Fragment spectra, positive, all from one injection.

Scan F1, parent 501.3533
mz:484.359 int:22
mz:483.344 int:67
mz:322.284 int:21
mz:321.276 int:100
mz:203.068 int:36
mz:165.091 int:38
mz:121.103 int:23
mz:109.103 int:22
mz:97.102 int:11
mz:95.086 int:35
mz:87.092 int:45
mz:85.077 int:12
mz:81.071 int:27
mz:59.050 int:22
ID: Likely formula C29H50O5 ([M+Na]+, ion C29H50NaO5+). Class: Prenol lipids. A better scan would help confirm this. RT = 5.7 min.
Peak assignments: 59.050 C3H7O+; 81.071 C6H9+; 95.086 C7H11+; 97.102 C7H13+; 165.091 C10H13O2+; 203.068 C10H12NaO3+; 321.276 C19H38NaO2+ (loss of C10H12O3); 483.344 C29H48NaO4+ (loss of H2O)
Candidates for C29H50O5 [M+Na]+, with the chance of each: CC1=C(C)C2(OO)OC(C)(CCCC(C)CCCC(C)CCCC(C)C)CCC23OC3(C)C1=O (0.08); CC1=C2CCC(C)(CCCC(C)CCCC(C)CCCC(C)C)OC2(OO)C2(C)OC2(C)C1=O (0.06); CC1=C(CCC(C)(O)CCCC(C)CCCC(C)CCCC(C)C)C(=O)C(CO)=C(CO)C1=O (0.04); CC1=C(C)C(=O)C2(CCC(C)(CCCC(C)CCCC(C)CCCC(C)CO)O2)C(C)(O)C1=O (in silico) (0.04); something else (0.78)

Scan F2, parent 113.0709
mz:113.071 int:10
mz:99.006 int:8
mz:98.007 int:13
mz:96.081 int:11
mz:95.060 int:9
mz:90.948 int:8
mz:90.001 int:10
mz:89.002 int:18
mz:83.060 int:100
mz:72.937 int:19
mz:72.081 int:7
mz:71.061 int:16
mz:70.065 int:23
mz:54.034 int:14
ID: Likely formula C5H8N2O ([M+H]+, ion C5H9N2O+). RT = 5.7 min.
Peak assignments: 54.034 C3H4N+ (loss of C2H5NO); 70.065 C4H8N+ (loss of HNCO); 71.061 C3H7N2+ (loss of C2H2O); 83.060 C4H7N2+ (loss of CH2O); 95.060 C5H7N2+ (loss of H2O); 113.071 precursor

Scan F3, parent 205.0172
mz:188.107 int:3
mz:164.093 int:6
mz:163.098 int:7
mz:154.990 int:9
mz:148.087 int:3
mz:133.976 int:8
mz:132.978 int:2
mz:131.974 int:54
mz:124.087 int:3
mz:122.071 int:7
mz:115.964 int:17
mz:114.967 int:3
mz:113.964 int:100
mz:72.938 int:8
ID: Likely iron adduct ion: FeC7H9N4+. RT = 5.7 min

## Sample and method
Source: Mus musculus
Mass spectrometer: Q-Exactive
Preparation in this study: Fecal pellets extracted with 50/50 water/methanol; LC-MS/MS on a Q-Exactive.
This injection: latitude and longitude as deposited: 32.84 N, 117.26 W; setting: On counter; dose: 8 weeks; genotype: LDLR knockout; extract: 50/50 water/methanol; medium: high-fat diet; cage: 4; time: collection 6; treatment: room air control; material: feces
Title: Mouse Fecal Metabolites
MassIVE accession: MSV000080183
